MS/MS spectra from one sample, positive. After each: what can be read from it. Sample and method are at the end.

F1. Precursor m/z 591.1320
591.131	86	C25H28NaO15+ precursor
589.308	4
573.114	5	C25H26NaO14+ (H2O lost)
413.079	8
412.091	8
411.092	49	C18H19O11+
393.079	15
383.060	4	C16H15O11+
365.085	16	C17H17O9+
281.147	6
233.023	4
204.033	8
203.032	73
182.051	17
181.049	100	C9H9O4+
152.040	4
151.037	21	C8H7O3+
137.058	10	C8H9O2+
C25H28NaO15+; most likely C25H28O15 as [M+Na]+. No structure assigned. Retention time: 3.2 min.
Ranked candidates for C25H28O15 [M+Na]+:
Tarenninoside A, COc1cc(C(=O)OCC2OC(OC3OC=C(C(=O)O)C4CC=C(C(=O)O)C34)C(O)C(O)C2O)cc(OC)c1O: 0.40
not listed: 0.60

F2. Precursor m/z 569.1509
551.136	1
213.124	2
210.087	1
209.079	6	C11H13O4+
183.053	2
182.053	8
181.049	100	C9H9O4+
180.073	3
179.069	13	C10H11O3+
169.095	1
167.069	8	C9H11O3+
153.053	2
152.042	2
151.039	17	C8H7O3+
149.059	1
137.059	7	C8H9O2+
120.080	1
110.072	1
Ion formula probably C25H29O15+. Retention time: 3.3 min.

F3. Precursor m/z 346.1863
346.185	33	C17H24N5O3+ precursor
329.159	9	C17H21N4O3+ (NH3 lost)
312.133	5
265.148	4
175.118	36	C6H15N4O2+
172.076	12	C11H10NO+
158.092	15	C6H12N3O2+
156.075	9
133.100	4	C10H13+
131.067	15
130.096	5	C5H12N3O+
130.064	100	C9H8N+
129.103	5
116.071	11	C5H10NO2+
110.067	5
107.050	5
72.083	5
70.065	10	C4H8N+
C17H24N5O3+; most likely C17H23N5O3 as [M+H]+. No structure assigned. Retention time: 2.7 min.
Ranked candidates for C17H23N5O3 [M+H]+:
N=C(N)NCCCC(NC(=O)CCc1c[nH]c2ccccc12)C(=O)O (in silico): 0.17
not listed: 0.83

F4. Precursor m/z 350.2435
350.245	18	C19H32N3O3+ precursor
333.227	2
332.228	2
248.139	4	C13H18N3O2+
207.120	13
206.117	100	C12H16NO2+
205.127	2
202.190	3
185.166	4
149.060	7	C9H9O2+
136.075	2
128.108	5
121.064	2
112.111	3
110.069	3
107.049	21	C7H7O+
100.075	2
86.098	2
C19H32N3O3+; most likely C19H31N3O3 as [M+H]+. No structure assigned. Retention time: 2.5 min.
Ranked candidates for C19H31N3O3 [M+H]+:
CCC(=O)NCCCCNCCCNC(=O)CCc1ccc(O)cc1 (in silico): 0.17
not listed: 0.83

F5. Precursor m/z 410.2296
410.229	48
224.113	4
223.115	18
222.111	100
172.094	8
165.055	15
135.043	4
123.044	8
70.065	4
Candidate ion formulas, none certain: C16H38NNaO7P+ (score 0.70, explains 100%). If C16H38NNaO7P+: fragment formulas: 172.094 C6H15NNaO3+, 123.044 C7H7O2+. Retention time: 1.1 min.

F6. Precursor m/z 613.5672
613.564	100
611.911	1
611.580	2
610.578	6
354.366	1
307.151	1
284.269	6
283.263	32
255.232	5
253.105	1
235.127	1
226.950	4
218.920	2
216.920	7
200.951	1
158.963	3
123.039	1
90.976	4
Candidate ion formulas, none certain: C40H73N2O2+ (score 0.12, explains 33%). Retention time: 11.1 min.

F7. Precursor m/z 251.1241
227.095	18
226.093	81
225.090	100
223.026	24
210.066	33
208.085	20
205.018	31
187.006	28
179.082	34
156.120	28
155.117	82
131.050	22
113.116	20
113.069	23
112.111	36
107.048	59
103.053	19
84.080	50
By mass alone: 112.111 C7H14N+, 84.080 C5H10N+. Possible markers: 84.080 (lysine or pipecolate immonium). Retention time: 2.8 min.

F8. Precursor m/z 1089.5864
600.394	5
599.389	16	C36H55O7+
581.385	8
442.376	9
441.371	32	C30H49O2+
425.368	6
424.364	32
423.362	100	C30H47O+
406.356	7
405.352	25	C30H45+
217.193	8	C16H25+
203.181	7
201.165	6
163.058	6	C6H11O5+
159.028	7	C6H7O5+
147.064	10	C6H11O4+
141.018	7	C6H5O4+
129.054	9	C6H9O3+
Tentatively CC1OC(OC2C(OC3C(OC4CCC5(C)C(CCC6(C)C5CC=C5C7CC(C)(C)CC(OC8OC(C)C(O)C(O)C8O)C7(C)CCC56C)C4(C)CO)OC(C(=O)O)C(O)C3O)OC(CO)C(O)C2O)C(O)C(O)C1O or a related isomer (C54H88O22, [M+H]+). Retention time: 4.7 min.
Ranked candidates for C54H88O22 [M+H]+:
CC1OC(OC2C(OC3C(OC4CCC5(C)C(CCC6(C)C5CC=C5C7CC(C)(C)CC(OC8OC(C)C(O)C(O)C8O)C7(C)CCC56C)C4(C)CO)OC(C(=O)O)C(O)C3O)OC(CO)C(O)C2O)C(O)C(O)C1O: 0.32
not listed: 0.68

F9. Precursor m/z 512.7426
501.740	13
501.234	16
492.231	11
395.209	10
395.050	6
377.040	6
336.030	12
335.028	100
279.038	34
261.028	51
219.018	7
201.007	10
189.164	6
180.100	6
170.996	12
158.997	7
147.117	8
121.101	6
By mass alone: 147.117 C11H15+, 121.101 C9H13+. Retention time: 4.2 min.

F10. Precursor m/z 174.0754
158.077	4
130.094	3
129.073	6
128.103	4
128.070	100	C6H10NO2+ (CH2O2 lost)
114.054	5	C5H8NO2+ (C2H4O2 lost)
113.070	7
112.077	4
110.976	5
100.075	4
98.060	14	C5H8NO+ (C2H4O3 lost)
88.077	4
87.042	5
84.080	9	C5H10N+ (C2H2O4 lost)
83.067	5
82.065	67	C5H8N+ (C2H4O4 lost)
80.049	4	C5H6N+ (C2H6O4 lost)
70.064	19	C4H8N+
C7H12NO4+; most likely C7H11NO4 as [M+H]+. No structure assigned. Retention time: 0.3 min.

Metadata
Organism or sample type: Mus musculus
Acquired on: maXis
Sample: health: healthy; method: C18 reverse phase, positive ESI, Bruker maXis Impact; sex: male; treatment: Salmonella infection; time: day 15; material: feces; extract: 50% methanol
Project: SEED - Mouse Fecal Samples
